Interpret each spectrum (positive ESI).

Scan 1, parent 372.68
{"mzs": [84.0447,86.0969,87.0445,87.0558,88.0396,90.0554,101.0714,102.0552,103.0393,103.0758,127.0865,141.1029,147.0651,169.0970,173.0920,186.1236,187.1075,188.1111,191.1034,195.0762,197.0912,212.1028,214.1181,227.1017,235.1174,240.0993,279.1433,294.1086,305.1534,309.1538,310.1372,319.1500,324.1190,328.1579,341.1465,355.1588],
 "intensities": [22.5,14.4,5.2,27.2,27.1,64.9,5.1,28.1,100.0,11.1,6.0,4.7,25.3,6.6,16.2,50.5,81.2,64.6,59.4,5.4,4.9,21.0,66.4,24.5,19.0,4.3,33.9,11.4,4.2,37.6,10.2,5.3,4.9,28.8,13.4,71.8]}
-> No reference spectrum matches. Formula: undetermined. By mass alone: 169.0970 C8H13N2O2+, 127.0865 C6H11N2O+, 103.0758 C5H11O2+, 103.0393 C4H7O3+, 102.0552 C4H8NO2+, 101.0714 C4H9N2O+, 90.0554 C3H8NO2+, 88.0396 C3H6NO2+, 87.0558 C3H7N2O+, 87.0445 C4H7O2+, 86.0969 C5H12N+, 84.0447 C4H6NO+. Possible markers: 84.0447 (glutamate or glutamine fragment). Eluted at 2.0 min.

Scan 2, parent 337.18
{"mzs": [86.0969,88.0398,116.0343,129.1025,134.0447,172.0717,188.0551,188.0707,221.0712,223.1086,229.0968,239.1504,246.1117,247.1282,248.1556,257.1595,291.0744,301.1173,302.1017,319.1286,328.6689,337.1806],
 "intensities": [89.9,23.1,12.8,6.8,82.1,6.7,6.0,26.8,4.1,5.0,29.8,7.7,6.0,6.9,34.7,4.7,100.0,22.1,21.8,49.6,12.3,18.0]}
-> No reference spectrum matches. Formula: undetermined. By mass alone: 129.1025 C6H13N2O+, 116.0343 C4H6NO3+, 88.0398 C3H6NO2+, 86.0969 C5H12N+. Possible markers: 86.0969 (leucine or isoleucine immonium). Eluted at 2.0 min.

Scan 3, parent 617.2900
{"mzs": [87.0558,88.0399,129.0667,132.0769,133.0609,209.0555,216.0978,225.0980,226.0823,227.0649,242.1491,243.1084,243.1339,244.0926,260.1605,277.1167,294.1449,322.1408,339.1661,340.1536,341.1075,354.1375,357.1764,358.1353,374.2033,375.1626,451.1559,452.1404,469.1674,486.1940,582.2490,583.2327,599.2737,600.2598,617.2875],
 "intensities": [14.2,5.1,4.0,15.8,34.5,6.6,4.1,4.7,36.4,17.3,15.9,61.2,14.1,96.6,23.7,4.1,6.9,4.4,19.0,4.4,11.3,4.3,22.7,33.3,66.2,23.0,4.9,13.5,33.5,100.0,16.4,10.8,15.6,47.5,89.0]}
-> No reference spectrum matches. Formula: undetermined. By mass alone: 88.0399 C3H6NO2+, 87.0558 C3H7N2O+. Eluted at 1.8 min.

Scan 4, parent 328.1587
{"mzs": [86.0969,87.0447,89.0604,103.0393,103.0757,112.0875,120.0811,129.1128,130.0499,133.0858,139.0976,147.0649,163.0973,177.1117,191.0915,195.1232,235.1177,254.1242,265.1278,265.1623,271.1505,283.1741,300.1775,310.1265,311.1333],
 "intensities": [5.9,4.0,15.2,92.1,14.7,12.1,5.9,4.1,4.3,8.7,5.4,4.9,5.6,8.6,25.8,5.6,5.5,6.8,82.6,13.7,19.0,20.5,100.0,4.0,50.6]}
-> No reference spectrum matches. Formula: undetermined. By mass alone: 139.0976 C6H11N4+, 133.0858 C6H13O3+, 120.0811 C8H10N+, 103.0757 C5H11O2+, 103.0393 C4H7O3+, 89.0604 C4H9O2+, 86.0969 C5H12N+. Possible markers: 89.0604 (polyethylene glycol unit). Eluted at 2.1 min.

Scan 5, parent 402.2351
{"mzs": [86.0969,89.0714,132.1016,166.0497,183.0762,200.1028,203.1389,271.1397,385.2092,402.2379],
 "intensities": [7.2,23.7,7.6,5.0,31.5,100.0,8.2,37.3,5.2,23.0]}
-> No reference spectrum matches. Formula: undetermined. By mass alone: 89.0714 C3H9N2O+, 86.0969 C5H12N+. Eluted at 1.9 min.

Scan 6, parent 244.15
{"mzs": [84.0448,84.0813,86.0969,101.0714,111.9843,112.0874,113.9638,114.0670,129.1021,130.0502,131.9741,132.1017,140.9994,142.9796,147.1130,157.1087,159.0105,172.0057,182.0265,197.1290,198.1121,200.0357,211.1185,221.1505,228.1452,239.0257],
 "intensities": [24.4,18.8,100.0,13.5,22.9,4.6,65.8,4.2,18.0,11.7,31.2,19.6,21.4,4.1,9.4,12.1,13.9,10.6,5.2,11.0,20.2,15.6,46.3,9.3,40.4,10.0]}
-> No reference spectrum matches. Formula: undetermined. By mass alone: 132.1017 C6H14NO2+, 101.0714 C4H9N2O+, 86.0969 C5H12N+, 84.0813 C5H10N+, 84.0448 C4H6NO+. Possible markers: 86.0969 (leucine or isoleucine immonium), 84.0813 (lysine or pipecolate immonium), 84.0448 (glutamate or glutamine fragment). Eluted at 1.8 min.

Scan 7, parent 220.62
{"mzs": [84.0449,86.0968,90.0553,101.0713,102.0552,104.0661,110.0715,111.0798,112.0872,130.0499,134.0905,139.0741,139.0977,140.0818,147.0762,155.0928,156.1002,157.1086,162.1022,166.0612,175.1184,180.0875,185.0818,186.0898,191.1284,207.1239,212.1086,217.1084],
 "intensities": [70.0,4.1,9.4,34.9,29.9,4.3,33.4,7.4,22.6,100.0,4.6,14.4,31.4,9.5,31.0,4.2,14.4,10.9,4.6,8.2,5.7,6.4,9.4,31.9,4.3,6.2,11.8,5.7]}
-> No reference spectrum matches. Formula: undetermined. Eluted at 1.9 min.

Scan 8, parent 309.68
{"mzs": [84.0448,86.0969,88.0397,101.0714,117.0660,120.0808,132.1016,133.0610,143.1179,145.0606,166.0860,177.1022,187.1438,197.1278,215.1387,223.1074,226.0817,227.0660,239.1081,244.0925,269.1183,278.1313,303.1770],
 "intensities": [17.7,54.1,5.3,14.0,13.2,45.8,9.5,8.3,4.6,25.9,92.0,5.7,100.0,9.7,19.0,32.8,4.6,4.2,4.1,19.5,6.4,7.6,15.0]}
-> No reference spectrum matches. Formula: undetermined. By mass alone: 101.0714 C4H9N2O+, 88.0397 C3H6NO2+, 86.0969 C5H12N+, 84.0448 C4H6NO+. Possible markers: 86.0969 (leucine or isoleucine immonium), 84.0448 (glutamate or glutamine fragment). Eluted at 1.8 min.

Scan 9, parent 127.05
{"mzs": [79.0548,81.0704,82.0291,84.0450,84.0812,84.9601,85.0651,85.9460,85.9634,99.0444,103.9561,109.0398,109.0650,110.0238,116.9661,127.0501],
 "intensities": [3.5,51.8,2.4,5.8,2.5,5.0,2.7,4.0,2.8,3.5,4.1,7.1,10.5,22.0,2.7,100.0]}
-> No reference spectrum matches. Formula: undetermined. By mass alone: 110.0238 C5H4NO2+, 109.0398 C5H5N2O+, 99.0444 C5H7O2+, 84.0450 C4H6NO+. Eluted at 1.8 min.

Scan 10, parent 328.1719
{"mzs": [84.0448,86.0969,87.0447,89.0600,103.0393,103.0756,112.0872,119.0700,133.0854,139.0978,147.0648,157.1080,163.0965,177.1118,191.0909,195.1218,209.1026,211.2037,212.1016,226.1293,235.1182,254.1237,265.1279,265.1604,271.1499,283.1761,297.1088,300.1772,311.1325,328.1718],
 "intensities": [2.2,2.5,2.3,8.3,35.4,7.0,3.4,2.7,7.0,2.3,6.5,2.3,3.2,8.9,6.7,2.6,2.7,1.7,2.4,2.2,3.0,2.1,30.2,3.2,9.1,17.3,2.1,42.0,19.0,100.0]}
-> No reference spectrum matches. Formula: undetermined. By mass alone: 163.0965 C7H15O4+, 157.1080 C6H13N4O+, 139.0978 C6H11N4+, 119.0700 C5H11O3+, 103.0756 C5H11O2+, 103.0393 C4H7O3+, 89.0600 C4H9O2+, 87.0447 C4H7O2+, 86.0969 C5H12N+, 84.0448 C4H6NO+. Possible markers: 89.0600 (polyethylene glycol unit). Eluted at 2.1 min.

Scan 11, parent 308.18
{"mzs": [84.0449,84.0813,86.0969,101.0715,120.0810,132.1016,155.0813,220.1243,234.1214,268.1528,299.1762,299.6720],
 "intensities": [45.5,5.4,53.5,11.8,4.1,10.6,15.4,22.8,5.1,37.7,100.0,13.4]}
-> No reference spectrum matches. Formula: undetermined. By mass alone: 101.0715 C4H9N2O+, 86.0969 C5H12N+, 84.0813 C5H10N+, 84.0449 C4H6NO+. Possible markers: 86.0969 (leucine or isoleucine immonium), 84.0449 (glutamate or glutamine fragment). Eluted at 2.0 min.

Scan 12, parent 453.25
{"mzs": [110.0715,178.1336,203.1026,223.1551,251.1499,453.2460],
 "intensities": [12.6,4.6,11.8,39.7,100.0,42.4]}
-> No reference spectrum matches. Formula: undetermined. By mass alone: 110.0715 C5H8N3+. Eluted at 2.1 min.

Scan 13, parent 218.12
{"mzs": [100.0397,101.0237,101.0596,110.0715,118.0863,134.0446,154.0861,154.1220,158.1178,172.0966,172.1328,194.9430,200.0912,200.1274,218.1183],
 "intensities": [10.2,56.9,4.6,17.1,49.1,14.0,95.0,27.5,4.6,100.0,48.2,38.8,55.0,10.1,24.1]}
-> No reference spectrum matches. Formula: undetermined. By mass alone: 118.0863 C5H12NO2+, 100.0397 C4H6NO2+. Eluted at 1.9 min.

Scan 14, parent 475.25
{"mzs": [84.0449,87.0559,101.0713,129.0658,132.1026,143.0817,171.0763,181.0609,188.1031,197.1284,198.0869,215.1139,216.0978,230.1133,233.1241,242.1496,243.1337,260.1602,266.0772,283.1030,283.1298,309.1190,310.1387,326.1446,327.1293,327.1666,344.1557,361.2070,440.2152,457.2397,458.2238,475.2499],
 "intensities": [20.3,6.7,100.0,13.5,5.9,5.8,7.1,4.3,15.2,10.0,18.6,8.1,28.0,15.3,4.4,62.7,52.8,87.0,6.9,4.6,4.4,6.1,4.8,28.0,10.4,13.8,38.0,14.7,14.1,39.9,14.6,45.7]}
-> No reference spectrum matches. Formula: undetermined. By mass alone: 171.0763 C7H11N2O3+, 143.0817 C6H11N2O2+, 132.1026 C6H14NO2+, 129.0658 C5H9N2O2+, 101.0713 C4H9N2O+, 87.0559 C3H7N2O+, 84.0449 C4H6NO+. Possible markers: 84.0449 (glutamate or glutamine fragment). Eluted at 2.0 min.

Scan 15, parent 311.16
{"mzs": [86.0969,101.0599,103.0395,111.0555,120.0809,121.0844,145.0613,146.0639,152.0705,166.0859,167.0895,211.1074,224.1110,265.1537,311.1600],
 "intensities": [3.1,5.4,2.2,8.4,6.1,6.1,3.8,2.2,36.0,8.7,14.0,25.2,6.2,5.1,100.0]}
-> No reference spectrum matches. Formula: undetermined. By mass alone: 152.0705 C8H10NO2+, 120.0809 C8H10N+, 111.0555 C5H7N2O+, 103.0395 C4H7O3+, 101.0599 C5H9O2+, 86.0969 C5H12N+. Possible markers: 120.0809 (phenylalanine immonium). Eluted at 2.0 min.

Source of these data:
Organism: Homo sapiens
Instrument: Q Exactive
Sample metadata: method: Q Exactive; material: feces
Title: AMG SeedGrant
